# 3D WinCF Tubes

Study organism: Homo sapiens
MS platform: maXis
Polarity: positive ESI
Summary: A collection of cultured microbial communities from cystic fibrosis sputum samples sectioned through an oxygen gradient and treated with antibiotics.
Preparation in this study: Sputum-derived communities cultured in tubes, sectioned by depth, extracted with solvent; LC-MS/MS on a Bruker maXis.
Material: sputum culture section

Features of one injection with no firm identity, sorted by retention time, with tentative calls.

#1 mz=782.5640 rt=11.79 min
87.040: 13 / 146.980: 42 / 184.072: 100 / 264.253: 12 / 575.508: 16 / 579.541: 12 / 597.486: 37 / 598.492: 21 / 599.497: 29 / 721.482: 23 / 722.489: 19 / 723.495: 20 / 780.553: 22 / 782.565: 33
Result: Likely the lipid PC 36:4 (C44H80NO8P, [M+H]+). A better scan would help confirm this. Estimated probability 0.81.
Peak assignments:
- 723.495 C41H72O8P+ (loss of C3H9N)
- 782.565 C44H81NO8P+ precursor

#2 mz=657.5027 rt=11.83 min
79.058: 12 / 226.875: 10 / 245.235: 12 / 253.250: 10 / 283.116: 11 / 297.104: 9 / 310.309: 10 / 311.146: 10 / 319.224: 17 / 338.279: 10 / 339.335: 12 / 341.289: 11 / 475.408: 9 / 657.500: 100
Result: Tentative composition C39H70NaO6+. This ion alone may not settle the call.

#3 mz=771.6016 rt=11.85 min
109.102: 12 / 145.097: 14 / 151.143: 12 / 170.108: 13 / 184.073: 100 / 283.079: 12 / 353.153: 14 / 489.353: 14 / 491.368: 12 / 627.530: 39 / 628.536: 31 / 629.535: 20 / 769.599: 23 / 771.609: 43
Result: Tentative composition C43H84N2O7P+.

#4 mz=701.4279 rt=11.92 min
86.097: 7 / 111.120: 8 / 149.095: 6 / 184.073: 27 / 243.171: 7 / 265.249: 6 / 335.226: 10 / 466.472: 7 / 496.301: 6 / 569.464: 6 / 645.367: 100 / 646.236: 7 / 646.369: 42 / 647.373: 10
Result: Precursor loses C4H8 to 645.367. Small ions: 86.097 C5H12N+. No confident formula. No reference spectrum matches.

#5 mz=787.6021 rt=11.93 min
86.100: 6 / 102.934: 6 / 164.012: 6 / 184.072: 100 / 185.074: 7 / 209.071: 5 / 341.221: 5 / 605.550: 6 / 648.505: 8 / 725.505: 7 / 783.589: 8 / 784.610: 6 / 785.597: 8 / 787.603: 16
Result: Tentative composition C43H84N2O8P+. A better scan would help confirm this. Estimated probability 0.78.

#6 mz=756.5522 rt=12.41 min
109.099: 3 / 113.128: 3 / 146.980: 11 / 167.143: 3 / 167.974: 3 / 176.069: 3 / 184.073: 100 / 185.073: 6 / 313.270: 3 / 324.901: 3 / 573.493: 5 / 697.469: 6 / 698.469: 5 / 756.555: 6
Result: Likely the lipid PC 34:3 (C42H78NO8P, [M+H]+). Estimated probability 0.74.
Peak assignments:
- 698.469 C38H69NO8P+ (loss of C4H10)
- 756.555 C42H79NO8P+ precursor

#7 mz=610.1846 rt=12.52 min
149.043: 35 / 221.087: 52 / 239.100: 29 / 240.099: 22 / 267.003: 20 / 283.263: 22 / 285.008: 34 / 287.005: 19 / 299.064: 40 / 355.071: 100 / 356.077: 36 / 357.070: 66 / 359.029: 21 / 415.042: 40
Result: Likely siloxane background ion. A better scan would help confirm this. Estimated probability 0.93.

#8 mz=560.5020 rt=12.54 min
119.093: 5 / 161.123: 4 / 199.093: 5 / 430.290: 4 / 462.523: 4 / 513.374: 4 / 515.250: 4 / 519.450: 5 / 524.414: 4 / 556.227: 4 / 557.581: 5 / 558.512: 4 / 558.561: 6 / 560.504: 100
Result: The ion is C34H67NNaO3+. This ion alone may not settle the call.

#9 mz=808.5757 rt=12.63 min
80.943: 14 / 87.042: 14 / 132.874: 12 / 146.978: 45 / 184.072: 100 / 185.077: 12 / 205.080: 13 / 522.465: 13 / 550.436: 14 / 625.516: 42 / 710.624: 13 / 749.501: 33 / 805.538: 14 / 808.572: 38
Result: Tentative composition C44H84NNaO8P+. This ion alone may not settle the call. Estimated probability 0.57.
Peak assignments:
- 749.501 C41H75NaO8P+ (loss of C3H9N)
- 808.572 C44H84NNaO8P+ precursor

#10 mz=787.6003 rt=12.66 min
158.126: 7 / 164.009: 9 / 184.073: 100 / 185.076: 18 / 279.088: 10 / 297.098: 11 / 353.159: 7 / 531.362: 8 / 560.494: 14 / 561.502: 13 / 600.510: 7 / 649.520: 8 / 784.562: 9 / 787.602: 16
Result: Tentative composition C43H84N2O8P+.
Peak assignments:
- 164.009 C4H7NO4P+
- 279.088 C13H16N2O3P+
- 600.510 C35H71NO4P+ (loss of C8H13NO4)
- 649.520 C36H74O7P+ (loss of C7H10N2O)
- 787.602 C43H84N2O8P+ precursor

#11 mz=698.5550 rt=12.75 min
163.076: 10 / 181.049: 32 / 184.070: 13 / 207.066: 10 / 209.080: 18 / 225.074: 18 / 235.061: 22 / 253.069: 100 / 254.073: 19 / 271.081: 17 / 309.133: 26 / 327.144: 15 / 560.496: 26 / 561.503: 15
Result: Tentative composition C40H76NO8+. Estimated probability 0.69.
Peak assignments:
- 163.076 C10H11O2+
- 181.049 C9H9O4+
- 207.066 C11H11O4+
- 209.080 C11H13O4+
- 225.074 C11H13O5+
- 253.069 C12H13O6+
- 271.081 C12H15O7+
- 309.133 C16H21O6+
- 327.144 C16H23O7+
- 561.503 C33H69O6+ (loss of C7H7NO2)

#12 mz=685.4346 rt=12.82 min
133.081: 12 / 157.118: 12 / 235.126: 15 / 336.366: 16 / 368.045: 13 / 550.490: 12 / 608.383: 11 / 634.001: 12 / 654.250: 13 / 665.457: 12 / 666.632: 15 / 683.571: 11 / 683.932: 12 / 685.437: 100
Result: Tentative composition C42H63NaO4P+. This ion alone may not settle the call.

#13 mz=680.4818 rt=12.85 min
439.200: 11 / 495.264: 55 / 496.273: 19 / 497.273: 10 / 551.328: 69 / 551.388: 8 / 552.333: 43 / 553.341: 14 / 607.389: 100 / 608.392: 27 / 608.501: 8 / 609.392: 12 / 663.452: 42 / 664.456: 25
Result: Likely Tris(2,4-di-tert-butylphenyl)phosphate, CC(C)(C)c1ccc(OP(=O)(Oc2ccc(C(C)(C)C)cc2C(C)(C)C)Oc2ccc(C(C)(C)C)cc2C(C)(C)C)c(C(C)(C)C)c1 (C42H63O4P, [M+NH4]+). Class: Organic phosphoric acids and derivatives. Estimated probability 0.77.
Structure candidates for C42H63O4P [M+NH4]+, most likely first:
- Tris(2,4-di-tert-butylphenyl)phosphate, CC(C)(C)c1ccc(OP(=O)(Oc2ccc(C(C)(C)C)cc2C(C)(C)C)Oc2ccc(C(C)(C)C)cc2C(C)(C)C)c(C(C)(C)C)c1 (0.77)
- something else (0.23)
Peak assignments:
- 439.200 C26H32O4P+
- 495.264 C30H40O4P+ (loss of C12H27N)
- 551.328 C34H48O4P+ (loss of C8H19N)
- 553.341 C34H50O4P+ (loss of C8H17N)
- 607.389 C38H56O4P+ (loss of C4H11N)
- 663.452 C42H64O4P+ (loss of NH3)

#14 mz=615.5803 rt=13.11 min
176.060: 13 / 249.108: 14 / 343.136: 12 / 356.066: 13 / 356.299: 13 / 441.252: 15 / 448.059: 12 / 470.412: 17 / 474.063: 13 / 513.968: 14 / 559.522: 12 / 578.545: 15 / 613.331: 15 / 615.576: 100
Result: Tentative composition C38H76N2NaO2+. This ion alone may not settle the call.
